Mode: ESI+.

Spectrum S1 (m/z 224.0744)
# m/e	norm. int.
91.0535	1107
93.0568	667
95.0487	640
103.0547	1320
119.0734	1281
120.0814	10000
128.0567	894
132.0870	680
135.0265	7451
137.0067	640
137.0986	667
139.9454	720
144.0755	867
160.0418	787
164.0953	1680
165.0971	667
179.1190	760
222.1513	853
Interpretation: Ion formula probably C11H14NO2S+. Retention 2.6 min.
Chance of each structure for C11H13NO2S [M+H]+: 2-benzyl-1,3-thiazolidine-4-carboxylic acid, O=C(O)C1CSC(Cc2ccccc2)N1, p=0.30; 2-(4-methylphenyl)-1,3-thiazolidine-4-carboxylic acid, Cc1ccc(C2NC(C(=O)O)CS2)cc1, p=0.25; 2-methyl-2-phenyl-1,3-thiazolidine-4-carboxylic acid, CC1(c2ccccc2)NC(C(=O)O)CS1, p=0.06; none of these, p=0.39
Peak formulas, by exact mass: 91.0535 = C7H7+; 95.0487 = C6H7O+; 103.0547 = C8H7+; 119.0734 = C8H9N+•; 120.0814 = C8H10N+; 135.0265 = C8H7S+; 160.0418 = C6H10NO2S+

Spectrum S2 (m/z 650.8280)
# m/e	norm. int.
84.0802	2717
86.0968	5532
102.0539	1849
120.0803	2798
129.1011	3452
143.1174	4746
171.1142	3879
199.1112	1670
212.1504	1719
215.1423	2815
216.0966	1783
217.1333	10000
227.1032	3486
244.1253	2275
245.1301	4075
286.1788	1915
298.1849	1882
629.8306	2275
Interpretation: Fragments with one fitting formula: 120.0803 C8H10N+, 86.0968 C5H12N+, 84.0802 C5H10N+. Commonly read as 120.0803 (phenylalanine immonium), 86.0968 (leucine or isoleucine immonium), 84.0802 (lysine or pipecolate immonium), though other structures fit. Retention 2.6 min.

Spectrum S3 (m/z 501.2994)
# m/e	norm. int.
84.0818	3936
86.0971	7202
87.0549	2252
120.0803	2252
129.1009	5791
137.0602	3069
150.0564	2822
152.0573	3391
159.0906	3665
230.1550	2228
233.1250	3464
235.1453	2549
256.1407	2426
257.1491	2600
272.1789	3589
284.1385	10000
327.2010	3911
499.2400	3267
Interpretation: Fragments with one fitting formula: 137.0602 C8H9O2+, 120.0803 C8H10N+, 87.0549 C3H7N2O+, 86.0971 C5H12N+. Commonly read as 120.0803 (phenylalanine immonium), 86.0971 (leucine or isoleucine immonium), though other structures fit. Retention 2.6 min.

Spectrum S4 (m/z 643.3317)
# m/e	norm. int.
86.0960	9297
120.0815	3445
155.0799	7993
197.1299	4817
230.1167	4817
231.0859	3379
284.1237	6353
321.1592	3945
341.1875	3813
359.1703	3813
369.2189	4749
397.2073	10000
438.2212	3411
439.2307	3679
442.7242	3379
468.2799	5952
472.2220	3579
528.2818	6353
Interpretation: Fragments with one fitting formula: 120.0815 C8H10N+, 86.0960 C5H12N+. Commonly read as 120.0815 (phenylalanine immonium), 86.0960 (leucine or isoleucine immonium), though other structures fit. Retention 2.7 min.

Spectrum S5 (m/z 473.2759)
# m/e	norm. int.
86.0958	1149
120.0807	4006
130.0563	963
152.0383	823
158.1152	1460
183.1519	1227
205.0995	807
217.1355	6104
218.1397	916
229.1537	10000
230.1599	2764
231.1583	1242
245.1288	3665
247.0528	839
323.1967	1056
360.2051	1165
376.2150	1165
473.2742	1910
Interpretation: Ion formula probably C25H37N4O5+. Retention 2.8 min.

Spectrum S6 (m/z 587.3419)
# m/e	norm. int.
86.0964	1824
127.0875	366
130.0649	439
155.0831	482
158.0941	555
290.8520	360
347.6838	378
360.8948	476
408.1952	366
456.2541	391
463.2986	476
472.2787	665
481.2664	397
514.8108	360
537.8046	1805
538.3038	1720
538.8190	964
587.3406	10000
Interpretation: Fragments with one fitting formula: 130.0649 C9H8N+, 86.0964 C5H12N+. Commonly read as 130.0649 (indole methylene), 86.0964 (leucine or isoleucine immonium), though other structures fit. Retention 3.0 min.

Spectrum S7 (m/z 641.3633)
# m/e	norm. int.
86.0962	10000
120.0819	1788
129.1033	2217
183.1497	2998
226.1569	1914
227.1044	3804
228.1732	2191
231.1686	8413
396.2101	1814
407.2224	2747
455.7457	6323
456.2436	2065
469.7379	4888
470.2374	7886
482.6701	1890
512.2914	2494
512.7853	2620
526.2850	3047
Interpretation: Fragments with one fitting formula: 86.0962 C5H12N+. Commonly read as 86.0962 (leucine or isoleucine immonium), though other structures fit. Retention 3.2 min.

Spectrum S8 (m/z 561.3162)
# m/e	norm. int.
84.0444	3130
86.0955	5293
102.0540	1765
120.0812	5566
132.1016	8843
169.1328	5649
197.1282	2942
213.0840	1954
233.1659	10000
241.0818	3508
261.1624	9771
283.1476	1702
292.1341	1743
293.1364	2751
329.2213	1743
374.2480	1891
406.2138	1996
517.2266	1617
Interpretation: Fragments with one fitting formula: 120.0812 C8H10N+, 84.0444 C4H6NO+. Commonly read as 120.0812 (phenylalanine immonium), 84.0444 (glutamate or glutamine fragment), though other structures fit. Retention 3.3 min.

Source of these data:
Sample origin: Clostridiales bacterium oral taxon 876
Mass spectrometer: maXis
Sample: extract: methanol; strain: Clostridiales sp. F0540; method: polar C18 reverse phase, positive ESI, maXis Q-ToF; material: bacterial culture; medium: fecal culture medium with bile salts; time: 72 h anaerobic incubation
Study: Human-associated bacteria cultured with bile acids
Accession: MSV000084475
